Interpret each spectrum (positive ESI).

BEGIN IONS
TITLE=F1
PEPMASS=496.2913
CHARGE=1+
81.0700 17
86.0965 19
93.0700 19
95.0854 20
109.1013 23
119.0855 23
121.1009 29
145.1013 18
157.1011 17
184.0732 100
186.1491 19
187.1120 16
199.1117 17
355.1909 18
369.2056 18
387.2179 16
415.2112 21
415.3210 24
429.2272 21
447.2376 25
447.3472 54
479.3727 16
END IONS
Fragments with one fitting formula: 157.1011 C12H13+, 145.1013 C11H13+, 121.1009 C9H13+, 119.0855 C9H11+, 109.1013 C8H13+, 95.0854 C7H11+, 93.0700 C7H9+, 86.0965 C5H12N+, 81.0700 C6H9+. Retention 606 s.

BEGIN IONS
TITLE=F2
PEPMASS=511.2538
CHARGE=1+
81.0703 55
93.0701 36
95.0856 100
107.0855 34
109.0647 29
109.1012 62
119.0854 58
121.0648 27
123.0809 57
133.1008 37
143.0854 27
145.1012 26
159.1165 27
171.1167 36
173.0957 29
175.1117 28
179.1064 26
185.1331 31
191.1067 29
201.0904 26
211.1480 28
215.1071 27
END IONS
Ion formula probably C26H39O10+. Confidence 0.81. Retention 606 s.
Assigned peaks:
  m/z 81.0703 C6H9+
  m/z 93.0701 C7H9+
  m/z 95.0856 C7H11+
  m/z 107.0855 C8H11+
  m/z 109.0647 C7H9O+
  m/z 109.1012 C8H13+
  m/z 119.0854 C9H11+
  m/z 121.0648 C8H9O+
  m/z 123.0809 C8H11O+
  m/z 133.1008 C10H13+
  m/z 143.0854 C11H11+
  m/z 145.1012 C11H13+
  m/z 159.1165 C12H15+
  m/z 171.1167 C13H15+
  m/z 173.0957 C12H13O+
  m/z 175.1117 C12H15O+
  m/z 179.1064 C11H15O2+
  m/z 185.1331 C14H17+
  m/z 191.1067 C12H15O2+
  m/z 201.0904 C13H13O2+
  m/z 211.1480 C16H19+
  m/z 215.1071 C14H15O2+

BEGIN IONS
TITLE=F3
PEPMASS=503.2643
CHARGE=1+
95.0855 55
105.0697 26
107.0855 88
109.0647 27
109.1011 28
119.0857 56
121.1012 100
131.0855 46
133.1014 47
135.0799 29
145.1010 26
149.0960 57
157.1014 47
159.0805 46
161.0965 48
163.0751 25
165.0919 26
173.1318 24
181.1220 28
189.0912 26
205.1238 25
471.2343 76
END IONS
Fragments with one fitting formula: 173.1318 C13H17+, 157.1014 C12H13+, 149.0960 C10H13O+, 145.1010 C11H13+, 133.1014 C10H13+, 131.0855 C10H11+, 121.1012 C9H13+, 119.0857 C9H11+, 109.1011 C8H13+, 109.0647 C7H9O+, 107.0855 C8H11+, 105.0697 C8H9+, 95.0855 C7H11+. Retention 610 s.

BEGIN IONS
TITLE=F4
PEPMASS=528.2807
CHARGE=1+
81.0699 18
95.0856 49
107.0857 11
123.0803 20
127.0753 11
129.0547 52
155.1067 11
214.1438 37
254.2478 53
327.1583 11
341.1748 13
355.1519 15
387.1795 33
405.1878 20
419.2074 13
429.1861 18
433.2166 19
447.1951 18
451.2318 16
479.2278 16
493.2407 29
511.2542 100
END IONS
Ion formula probably C26H42NO10+. This ion alone may not settle the call. Confidence 0.77. Retention 605 s.
Assigned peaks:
  m/z 81.0699 C6H9+
  m/z 95.0856 C7H11+
  m/z 107.0857 C8H11+
  m/z 123.0803 C8H11O+
  m/z 127.0753 C7H11O2+
  m/z 129.0547 C6H9O3+
  m/z 155.1067 C9H15O2+
  m/z 214.1438 C11H20NO3+
  m/z 254.2478 C16H32NO+
  m/z 419.2074 C23H31O7+
  m/z 451.2318 C24H35O8+ (C2H7NO2 lost)
  m/z 479.2278 C25H35O9+ (CH7NO lost)
  m/z 511.2542 C26H39O10+ (NH3 lost)

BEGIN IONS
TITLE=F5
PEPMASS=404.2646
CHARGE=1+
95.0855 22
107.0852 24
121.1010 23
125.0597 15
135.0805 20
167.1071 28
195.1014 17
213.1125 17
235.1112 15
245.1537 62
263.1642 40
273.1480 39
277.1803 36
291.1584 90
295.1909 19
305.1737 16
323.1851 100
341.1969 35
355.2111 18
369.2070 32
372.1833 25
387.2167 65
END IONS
Likely formula C20H34O7 ([M+NH4]+, ion C20H38NO7+). Confidence 0.78. Retention 601 s.
Structure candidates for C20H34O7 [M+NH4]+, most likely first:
  0.38 Trimethyl 4-hydroxy-4,5-dicarboxy-14-pentadecenoate, C=CCCCCCCCCC(C(=O)OC)C(O)(CCC(=O)OC)C(=O)OC
  0.62 something else
Assigned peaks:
  m/z 95.0855 C7H11+
  m/z 107.0852 C8H11+
  m/z 121.1010 C9H13+
  m/z 125.0597 C7H9O2+
  m/z 135.0805 C9H11O+
  m/z 167.1071 C10H15O2+
  m/z 195.1014 C11H15O3+
  m/z 213.1125 C11H17O4+
  m/z 273.1480 C17H21O3+
  m/z 277.1803 C17H25O3+
  m/z 291.1584 C17H23O4+
  m/z 295.1909 C17H27O4+
  m/z 305.1737 C18H25O4+ (C2H13NO3 lost)
  m/z 323.1851 C18H27O5+ (C2H11NO2 lost)
  m/z 341.1969 C18H29O6+ (C2H9NO lost)
  m/z 355.2111 C19H31O6+ (CH7NO lost)

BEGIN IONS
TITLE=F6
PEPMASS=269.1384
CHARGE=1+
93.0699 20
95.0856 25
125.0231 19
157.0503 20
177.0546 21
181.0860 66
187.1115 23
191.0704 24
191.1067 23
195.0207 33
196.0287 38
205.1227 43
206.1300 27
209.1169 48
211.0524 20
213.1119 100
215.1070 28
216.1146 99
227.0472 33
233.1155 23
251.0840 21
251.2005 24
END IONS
Likely formula C14H20O5 ([M+H]+, ion C14H21O5+). Confidence 0.85. Retention 607 s.
Assigned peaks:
  m/z 93.0699 C7H9+
  m/z 95.0856 C7H11+
  m/z 125.0231 C6H5O3+
  m/z 157.0503 C7H9O4+
  m/z 181.0860 C10H13O3+ (C4H8O2 lost)
  m/z 187.1115 C13H15O+ (CH6O4 lost)
  m/z 191.0704 C11H11O3+ (C3H10O2 lost)
  m/z 191.1067 C12H15O2+ (C2H6O3 lost)
  m/z 205.1227 C13H17O2+ (CH2O2 + H2O lost)
  m/z 206.1300 C13H18O2+•
  m/z 209.1169 C12H17O3+ (C2H4O2 lost)
  m/z 213.1119 C11H17O4+ (C3H4O lost)
  m/z 215.1070 C14H15O2+ (3 H2O lost)
  m/z 216.1146 C14H16O2+•

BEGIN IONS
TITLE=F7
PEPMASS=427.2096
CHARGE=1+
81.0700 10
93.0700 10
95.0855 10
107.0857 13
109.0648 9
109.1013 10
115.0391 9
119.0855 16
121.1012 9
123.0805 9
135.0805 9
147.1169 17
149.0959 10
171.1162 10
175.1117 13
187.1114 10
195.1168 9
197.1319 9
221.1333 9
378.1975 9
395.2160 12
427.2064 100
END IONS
Formula candidates: C18H36O9P+ (90% of fragment height); C23H32NaO6+ (90% of fragment height). The first would be C18H35O9P as [M+H]+. Assuming C18H36O9P+: main product ions: 221.1333 C17H17+, 197.1319 C15H17+, 195.1168 C15H15+, 187.1114 C13H15O+, 175.1117 C12H15O+, 171.1162 C13H15+, 149.0959 C10H13O+, 147.1169 C11H15+, 135.0805 C9H11O+, 123.0805 C8H11O+, 121.1012 C9H13+, 119.0855 C9H11+, 115.0391 C5H7O3+, 109.1013 C8H13+, 109.0648 C7H9O+, 107.0857 C8H11+, 95.0855 C7H11+, 93.0700 C7H9+, 81.0700 C6H9+. Retention 604 s.

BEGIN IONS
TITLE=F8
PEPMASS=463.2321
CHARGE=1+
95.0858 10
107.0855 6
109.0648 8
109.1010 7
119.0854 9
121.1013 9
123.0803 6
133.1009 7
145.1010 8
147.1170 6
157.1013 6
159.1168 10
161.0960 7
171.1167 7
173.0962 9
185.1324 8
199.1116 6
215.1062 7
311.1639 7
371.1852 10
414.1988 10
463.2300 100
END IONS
Ion formula C25H35O8+; adduct and structure open. This scan alone may not settle the call. Confidence 0.91. Retention 604 s.
Assigned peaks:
  m/z 95.0858 C7H11+
  m/z 107.0855 C8H11+
  m/z 109.0648 C7H9O+
  m/z 109.1010 C8H13+
  m/z 119.0854 C9H11+
  m/z 121.1013 C9H13+
  m/z 123.0803 C8H11O+
  m/z 133.1009 C10H13+
  m/z 145.1010 C11H13+
  m/z 147.1170 C11H15+
  m/z 157.1013 C12H13+
  m/z 159.1168 C12H15+
  m/z 161.0960 C11H13O+
  m/z 171.1167 C13H15+
  m/z 173.0962 C12H13O+
  m/z 185.1324 C14H17+
  m/z 199.1116 C14H15O+
  m/z 215.1062 C14H15O2+
  m/z 311.1639 C20H23O3+
  m/z 371.1852 C22H27O5+ (C3H8O3 lost)
  m/z 463.2300 C25H35O8+ precursor

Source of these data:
Source given for the study: environmental samples
Instrument: Q Exactive
Extract: solid phase extraction (PPL), methanol
Method: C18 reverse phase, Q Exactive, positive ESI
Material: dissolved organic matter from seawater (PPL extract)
Study: Lab ETNP 2017 and 2018
MassIVE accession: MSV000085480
